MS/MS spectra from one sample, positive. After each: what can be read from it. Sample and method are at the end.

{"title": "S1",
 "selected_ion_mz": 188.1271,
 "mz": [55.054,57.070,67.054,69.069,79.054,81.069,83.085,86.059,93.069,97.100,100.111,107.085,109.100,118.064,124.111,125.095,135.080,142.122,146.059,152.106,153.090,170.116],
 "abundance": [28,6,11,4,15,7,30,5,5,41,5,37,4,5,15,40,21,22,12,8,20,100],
 "ann": ["C4H7+","C4H9+","C5H7+","","C6H7+","C6H9+","C6H11+","C4H8NO+","C7H9+ (loss of C2H9NO3)","C7H13+ (loss of C2H5NO3)","C6H14N+ (loss of C3H4O3)","C8H11+ (loss of CH7NO3)","C8H13+ (loss of CH5NO3)","C8H8N+ (loss of CH10O3)","C8H14N+ (loss of CH2O2 + H2O)","C8H13O+ (loss of CH5NO2)","C9H11O+ (loss of 2 H2O + NH3)","C8H16NO+ (loss of CH2O2)","","C9H14NO+ (loss of 2 H2O)","C9H13O2+ (loss of H2O + NH3)","C9H16NO2+ (loss of H2O)"]}
Tentatively 9-amino-9-oxononanoic acid, NC(=O)CCCCCCCC(=O)O (C9H17NO3, [M+H]+). Class: Fatty Acyls. Confidence 0.51. tR 242 s.
Candidates for C9H17NO3 [M+H]+, with the chance of each: 9-amino-9-oxononanoic acid, NC(=O)CCCCCCCC(=O)O 0.51; 8-amino-7-oxononanoic acid, CC(N)C(=O)CCCCCC(=O)O 0.07; 8-amino-2-methyl-8-oxooctanoic acid, CC(CCCCCC(N)=O)C(=O)O 0.05; not listed 0.37

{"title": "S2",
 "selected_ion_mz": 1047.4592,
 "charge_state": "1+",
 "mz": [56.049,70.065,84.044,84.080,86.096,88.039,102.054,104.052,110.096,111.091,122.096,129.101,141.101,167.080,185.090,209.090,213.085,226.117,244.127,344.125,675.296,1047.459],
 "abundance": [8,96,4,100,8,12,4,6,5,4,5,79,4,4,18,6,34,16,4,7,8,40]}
By mass alone: 129.101 C6H13N2O+, 110.096 C7H12N+, 88.039 C3H6NO2+, 86.096 C5H12N+, 84.080 C5H10N+, 70.065 C4H8N+, 56.049 C3H6N+. Possible markers: 84.080 (lysine or pipecolate immonium), 70.065 (proline immonium). tR 244 s.

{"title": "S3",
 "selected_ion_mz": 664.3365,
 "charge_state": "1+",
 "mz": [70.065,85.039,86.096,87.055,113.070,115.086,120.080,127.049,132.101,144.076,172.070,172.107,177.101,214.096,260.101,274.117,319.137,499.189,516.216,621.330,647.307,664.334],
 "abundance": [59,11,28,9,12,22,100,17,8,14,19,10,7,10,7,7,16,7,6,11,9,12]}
Neutral losses: HNCO to 621.330. By mass alone: 172.107 C7H14N3O2+, 172.070 C6H10N3O3+, 132.101 C6H14NO2+, 127.049 C5H7N2O2+, 120.080 C8H10N+, 115.086 C5H11N2O+, 113.070 C5H9N2O+, 87.055 C3H7N2O+, 86.096 C5H12N+, 85.039 C3H5N2O+, 70.065 C4H8N+. Possible markers: 120.080 (phenylalanine immonium), 86.096 (leucine or isoleucine immonium), 70.065 (proline immonium). Tentative formulas, best first: C28H50N5O13+ 0.23. tR 245 s.

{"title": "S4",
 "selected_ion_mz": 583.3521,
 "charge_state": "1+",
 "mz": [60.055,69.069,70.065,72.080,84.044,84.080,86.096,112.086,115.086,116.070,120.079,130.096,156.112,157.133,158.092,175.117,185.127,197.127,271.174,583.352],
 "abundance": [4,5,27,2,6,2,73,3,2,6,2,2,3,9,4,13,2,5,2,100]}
By mass alone: 157.133 C8H17N2O+, 116.070 C5H10NO2+, 86.096 C5H12N+, 84.044 C4H6NO+, 70.065 C4H8N+, 69.069 C5H9+. Possible markers: 86.096 (leucine or isoleucine immonium), 70.065 (proline immonium). tR 247 s.

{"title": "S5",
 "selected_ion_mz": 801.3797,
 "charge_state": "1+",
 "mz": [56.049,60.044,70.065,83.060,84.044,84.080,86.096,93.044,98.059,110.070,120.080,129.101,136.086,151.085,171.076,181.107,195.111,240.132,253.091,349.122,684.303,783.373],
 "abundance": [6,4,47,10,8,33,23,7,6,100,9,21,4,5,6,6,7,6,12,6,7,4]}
By mass alone: 120.080 C8H10N+, 110.070 C5H8N3+, 93.044 C5H5N2+, 86.096 C5H12N+, 84.080 C5H10N+, 84.044 C4H6NO+, 83.060 C4H7N2+, 70.065 C4H8N+, 56.049 C3H6N+. Possible markers: 110.070 (histidine immonium), 86.096 (leucine or isoleucine immonium), 84.080 (lysine or pipecolate immonium). tR 248 s.

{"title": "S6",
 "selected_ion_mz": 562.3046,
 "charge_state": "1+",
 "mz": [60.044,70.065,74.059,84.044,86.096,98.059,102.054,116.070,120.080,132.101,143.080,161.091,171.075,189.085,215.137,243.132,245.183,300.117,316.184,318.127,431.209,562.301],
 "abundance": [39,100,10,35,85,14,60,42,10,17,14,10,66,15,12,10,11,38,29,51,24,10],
 "ann": ["C2H6NO+","C4H8N+","C3H8NO+","C4H6NO+","C5H12N+","C5H8NO+","C4H8NO2+","C5H10NO2+","C8H10N+","C6H14NO2+","C6H11N2O2+","C6H13N2O3+","C7H11N2O3+","C7H13N2O4+","C10H19N2O3+","C11H19N2O4+","C12H25N2O3+","C12H18N3O6+","C14H26N3O5+","C12H20N3O7+","C18H31N4O8+","C24H44N5O10+ (precursor)"]}
Best ion formula, uncertain: C24H44N5O10+. Confidence 0.67. tR 252 s.

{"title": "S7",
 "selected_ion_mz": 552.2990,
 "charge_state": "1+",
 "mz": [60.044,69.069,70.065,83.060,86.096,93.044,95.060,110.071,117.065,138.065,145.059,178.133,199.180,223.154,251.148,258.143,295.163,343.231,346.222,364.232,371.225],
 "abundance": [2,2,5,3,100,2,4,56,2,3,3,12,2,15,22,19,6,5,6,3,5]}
By mass alone: 110.071 C5H8N3+, 86.096 C5H12N+. Possible markers: 110.071 (histidine immonium), 86.096 (leucine or isoleucine immonium). Tentative formulas, best first: C26H42N5O8+ 0.11. tR 253 s.

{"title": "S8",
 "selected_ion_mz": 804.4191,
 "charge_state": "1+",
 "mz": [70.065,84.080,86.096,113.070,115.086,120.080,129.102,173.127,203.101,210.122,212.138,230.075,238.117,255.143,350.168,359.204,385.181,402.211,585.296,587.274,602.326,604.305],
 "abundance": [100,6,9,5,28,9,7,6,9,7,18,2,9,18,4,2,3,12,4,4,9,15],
 "ann": ["C4H8N+","C5H10N+","C5H12N+","C5H9N2O+","C5H11N2O+","C8H10N+","C6H13N2O+","C8H17N2O2+","C8H15N2O4+","C10H16N3O2+","C10H18N3O2+","","C11H16N3O3+","","","","","","","","",""]}
Ion C37H58N9O11+, likely [M+H]+ of C37H57N9O11; structure open. Class: Carboxylic acids and derivatives. Confidence 0.82. tR 254 s.

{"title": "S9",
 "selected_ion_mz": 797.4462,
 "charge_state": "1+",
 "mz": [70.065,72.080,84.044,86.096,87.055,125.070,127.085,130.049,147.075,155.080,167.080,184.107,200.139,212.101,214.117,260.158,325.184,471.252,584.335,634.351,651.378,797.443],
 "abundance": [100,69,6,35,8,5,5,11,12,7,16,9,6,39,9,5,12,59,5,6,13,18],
 "ann": ["C4H8N+","C4H10N+","C4H6NO+","C5H12N+","C3H7N2O+","C6H9N2O+","C6H11N2O+","C5H8NO3+","C5H11N2O3+","C7H11N2O2+","C8H11N2O2+","C8H14N3O2+","","C9H14N3O3+","C9H16N3O3+","C11H22N3O4+","","","C26H46N7O8+","","","C35H61N10O11+ (precursor)"]}
Ion C35H61N10O11+, likely [M+H]+ of C35H60N10O11; structure open. Class: Polypeptides. Confidence 0.75. tR 256 s.

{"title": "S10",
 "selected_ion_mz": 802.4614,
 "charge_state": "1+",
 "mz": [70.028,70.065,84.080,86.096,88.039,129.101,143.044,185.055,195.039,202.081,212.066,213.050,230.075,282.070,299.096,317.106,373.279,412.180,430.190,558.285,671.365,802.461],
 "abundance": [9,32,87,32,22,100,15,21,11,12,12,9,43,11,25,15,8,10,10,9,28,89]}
By mass alone: 143.044 C5H7N2O3+, 129.101 C6H13N2O+, 88.039 C3H6NO2+, 86.096 C5H12N+, 84.080 C5H10N+, 70.065 C4H8N+, 70.028 C3H4NO+. Possible markers: 84.080 (lysine or pipecolate immonium), 70.065 (proline immonium). tR 256 s.

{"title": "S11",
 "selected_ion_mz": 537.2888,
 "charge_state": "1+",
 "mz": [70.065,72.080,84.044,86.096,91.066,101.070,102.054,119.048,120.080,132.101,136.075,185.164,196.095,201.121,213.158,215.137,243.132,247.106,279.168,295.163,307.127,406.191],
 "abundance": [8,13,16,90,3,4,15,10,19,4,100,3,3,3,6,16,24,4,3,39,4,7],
 "ann": ["C4H8N+","C4H10N+","C4H6NO+","C5H12N+","","","C4H8NO2+","C8H7O+","C8H10N+","","C8H10NO+","","","","C11H21N2O2+","C10H19N2O3+","C11H19N2O4+","C13H15N2O3+","","C15H23N2O4+","",""]}
Ion C26H41N4O8+, likely [M+H]+ of C26H40N4O8; structure open. Confidence 0.76. tR 256 s.

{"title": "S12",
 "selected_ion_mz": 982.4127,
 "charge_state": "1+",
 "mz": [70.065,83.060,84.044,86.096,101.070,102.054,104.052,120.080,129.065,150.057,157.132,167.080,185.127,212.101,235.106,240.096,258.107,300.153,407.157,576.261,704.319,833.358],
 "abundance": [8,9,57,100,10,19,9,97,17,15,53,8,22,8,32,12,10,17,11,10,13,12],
 "ann": ["C4H8N+","C4H7N2+","C4H6NO+","C5H12N+","C4H9N2O+","C4H8NO2+","C4H10NS+","C8H10N+","C5H9N2O2+","C5H12NO2S+","C8H17N2O+","","C9H17N2O2+","C9H14N3O3+","","","","","","","",""]}
Ion C42H64N9O16S+, likely [M+H]+ of C42H63N9O16S; structure open. Confidence 0.78. tR 258 s.

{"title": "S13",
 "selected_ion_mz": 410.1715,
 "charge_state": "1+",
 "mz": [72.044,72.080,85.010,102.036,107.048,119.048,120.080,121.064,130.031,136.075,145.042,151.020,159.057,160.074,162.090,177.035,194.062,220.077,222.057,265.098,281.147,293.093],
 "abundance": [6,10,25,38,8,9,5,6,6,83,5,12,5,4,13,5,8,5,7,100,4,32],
 "ann": ["C3H6NO+","C4H10N+","C4H5S+","C4H8NS+","C7H7O+","C8H7O+","C8H10N+","C8H9O+","C5H8NOS+","C8H10NO+","C5H9N2OS+","C8H7OS+","C6H11N2OS+","C10H10NO+","C10H12NO+","C10H9OS+","C10H12NOS+","C12H14NOS+","C11H12NO2S+","C13H17N2O2S+","C14H21N2O4+","C14H17N2O3S+"]}
Best ion formula, uncertain: C19H28N3O5S+. Confidence 0.70. tR 259 s.
Candidates for C19H27N3O5S [M+H]+, with the chance of each: CC1NC(C(=O)NC(Cc2ccc(O)cc2)C(=O)NC(C(=O)O)C(C)C)CS1 (in silico) 0.12; not listed 0.88

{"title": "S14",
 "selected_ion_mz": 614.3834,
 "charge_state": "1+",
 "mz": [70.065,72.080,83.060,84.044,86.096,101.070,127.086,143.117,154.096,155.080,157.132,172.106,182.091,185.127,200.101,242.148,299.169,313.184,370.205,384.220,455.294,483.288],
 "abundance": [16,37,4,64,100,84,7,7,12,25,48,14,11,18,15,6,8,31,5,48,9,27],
 "ann": ["C4H8N+","C4H10N+","C4H7N2+","C4H6NO+","C5H12N+","C4H9N2O+","C6H11N2O+","C7H15N2O+","C7H12N3O+","C7H11N2O2+","C8H17N2O+","C7H14N3O2+","C8H12N3O2+","C9H17N2O2+","C8H14N3O3+","C11H20N3O3+","","","C16H28N5O5+","C17H30N5O5+","C21H39N6O5+","C22H39N6O6+"]}
[M+H]+ of C28H51N7O8; a weak lead is CCC(C)C(NC(=O)C(NC(=O)C(C)NC(=O)C(C)N)C(C)C)C(=O)NC(CCC(N)=O)C(=O)NC(CC(C)C)C(=O)O or something close to it. Class: Carboxylic acids and derivatives. Confidence 0.52. tR 259 s.

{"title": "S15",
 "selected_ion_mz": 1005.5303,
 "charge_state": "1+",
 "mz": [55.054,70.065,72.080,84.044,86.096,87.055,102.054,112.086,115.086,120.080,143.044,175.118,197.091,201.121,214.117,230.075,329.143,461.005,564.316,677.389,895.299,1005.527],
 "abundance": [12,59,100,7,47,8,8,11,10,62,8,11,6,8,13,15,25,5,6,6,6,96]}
By mass alone: 143.044 C5H7N2O3+, 120.080 C8H10N+, 115.086 C5H11N2O+, 112.086 C5H10N3+, 102.054 C4H8NO2+, 87.055 C3H7N2O+, 86.096 C5H12N+, 84.044 C4H6NO+, 72.080 C4H10N+, 70.065 C4H8N+, 55.054 C4H7+. Possible markers: 120.080 (phenylalanine immonium), 86.096 (leucine or isoleucine immonium), 70.065 (proline immonium). tR 261 s.

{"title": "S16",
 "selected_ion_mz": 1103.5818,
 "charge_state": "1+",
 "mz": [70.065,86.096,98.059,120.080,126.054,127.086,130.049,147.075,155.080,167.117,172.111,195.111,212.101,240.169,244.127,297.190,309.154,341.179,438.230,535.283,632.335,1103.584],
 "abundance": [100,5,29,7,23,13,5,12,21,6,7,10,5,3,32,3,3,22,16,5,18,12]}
By mass alone: 172.111 C12H14N+, 167.117 C9H15N2O+, 155.080 C7H11N2O2+, 147.075 C5H11N2O3+, 130.049 C5H8NO3+, 127.086 C6H11N2O+, 126.054 C6H8NO2+, 120.080 C8H10N+, 98.059 C5H8NO+, 86.096 C5H12N+, 70.065 C4H8N+. Possible markers: 70.065 (proline immonium). tR 262 s.

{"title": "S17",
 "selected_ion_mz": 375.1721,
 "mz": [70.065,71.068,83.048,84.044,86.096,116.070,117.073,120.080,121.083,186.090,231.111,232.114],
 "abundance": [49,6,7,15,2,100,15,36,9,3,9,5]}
[M+H]+ of C19H23N3O5; a weak lead is O=C1CCC(C(=O)NC(Cc2ccccc2)C(=O)N2CCCC2C(=O)O)N1 or something close to it. What was isolated is the M+1 isotope of that ion. Confidence 0.53. tR 263 s.

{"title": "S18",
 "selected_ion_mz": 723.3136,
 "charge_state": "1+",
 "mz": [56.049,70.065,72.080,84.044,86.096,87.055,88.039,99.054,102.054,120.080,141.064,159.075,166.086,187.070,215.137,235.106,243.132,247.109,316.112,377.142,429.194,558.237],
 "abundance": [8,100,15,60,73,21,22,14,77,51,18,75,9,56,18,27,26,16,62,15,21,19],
 "ann": ["C3H6N+","C4H8N+","C4H10N+","C4H6NO+","C5H12N+","C3H7N2O+","C3H6NO2+","C4H7N2O+","C4H8NO2+","C8H10N+","C6H9N2O2+","C6H11N2O3+","C9H12NO2+","C7H11N2O4+","C10H19N2O3+","C12H15N2O3+","C11H19N2O4+","","C12H18N3O7+","","","C23H36N5O11+"]}
Best ion formula, uncertain: C32H47N6O13+. Confidence 0.55. tR 263 s.
Candidates for C32H46N6O13 [M+H]+, with the chance of each: CC(=O)NC(C(=O)NC(CC(C)C)C(=O)NC(CC(=O)O)C(=O)NC(C)C(=O)NC(CC(=O)O)C(=O)NC(Cc1ccccc1)C(=O)O)C(C)O 0.39; not listed 0.61

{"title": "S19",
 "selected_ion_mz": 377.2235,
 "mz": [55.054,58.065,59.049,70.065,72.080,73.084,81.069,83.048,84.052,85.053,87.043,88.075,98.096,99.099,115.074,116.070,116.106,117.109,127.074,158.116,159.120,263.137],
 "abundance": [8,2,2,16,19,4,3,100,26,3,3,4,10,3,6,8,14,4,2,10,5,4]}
By mass alone: 116.070 C5H10NO2+, 115.074 C6H11O2+, 98.096 C6H12N+, 72.080 C4H10N+, 70.065 C4H8N+, 55.054 C4H7+. Possible markers: 70.065 (proline immonium). Tentative formulas, best first: C21H33N2O2S+ 0.08. tR 265 s.

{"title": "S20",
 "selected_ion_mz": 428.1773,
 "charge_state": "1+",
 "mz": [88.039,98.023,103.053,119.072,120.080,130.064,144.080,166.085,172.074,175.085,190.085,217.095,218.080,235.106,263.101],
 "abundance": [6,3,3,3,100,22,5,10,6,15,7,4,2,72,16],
 "ann": ["C3H6NO2+","","","","C8H10N+","C9H8N+","C10H10N+","C9H12NO2+","C11H10NO+","C10H11N2O+","C11H12NO2+","","","C12H15N2O3+","C13H15N2O4+"]}
[M+H]+ of C22H25N3O6; probably Asp-Phe-Phe, NC(CC(=O)O)C(=O)NC(Cc1ccccc1)C(=O)NC(Cc1ccccc1)C(=O)O or a near isomer. Class: Polypeptides. Confidence 0.75. tR 265 s.
Candidates for C22H25N3O6 [M+H]+, with the chance of each: Asp-Phe-Phe, NC(CC(=O)O)C(=O)NC(Cc1ccccc1)C(=O)NC(Cc1ccccc1)C(=O)O 0.75; not listed 0.25

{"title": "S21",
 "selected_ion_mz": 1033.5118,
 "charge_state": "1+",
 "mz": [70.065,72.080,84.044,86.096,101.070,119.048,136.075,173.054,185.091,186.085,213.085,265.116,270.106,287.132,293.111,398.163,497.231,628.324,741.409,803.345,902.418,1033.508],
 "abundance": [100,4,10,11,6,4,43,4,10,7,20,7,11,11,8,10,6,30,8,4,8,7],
 "ann": ["C4H8N+","C4H10N+","C4H6NO+","C5H12N+","C4H9N2O+","","C8H10NO+","","C8H13N2O3+","C7H12N3O3+","C9H13N2O4+","C13H17N2O4+","","","C14H17N2O5+","","","","","","","C47H73N10O16+ (precursor)"]}
Ion C47H73N10O16+, likely [M+H]+ of C47H72N10O16; structure open. Confidence 0.88. tR 267 s.

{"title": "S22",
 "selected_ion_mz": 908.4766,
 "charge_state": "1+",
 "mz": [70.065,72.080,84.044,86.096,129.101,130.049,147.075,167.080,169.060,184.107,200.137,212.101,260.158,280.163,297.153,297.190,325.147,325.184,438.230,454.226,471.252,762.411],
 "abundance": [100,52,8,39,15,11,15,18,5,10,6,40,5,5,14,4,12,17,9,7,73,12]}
By mass alone: 147.075 C5H11N2O3+, 130.049 C5H8NO3+, 129.101 C6H13N2O+, 86.096 C5H12N+, 84.044 C4H6NO+, 72.080 C4H10N+, 70.065 C4H8N+. Possible markers: 86.096 (leucine or isoleucine immonium), 70.065 (proline immonium). tR 268 s.

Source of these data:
Organism: Homo sapiens
Instrument: Q Exactive
Treatment: before Trikafta
Clinical group: cystic fibrosis
Dataset: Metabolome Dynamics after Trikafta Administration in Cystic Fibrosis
Tags: Cystic fibrosis, TRIKAFTA
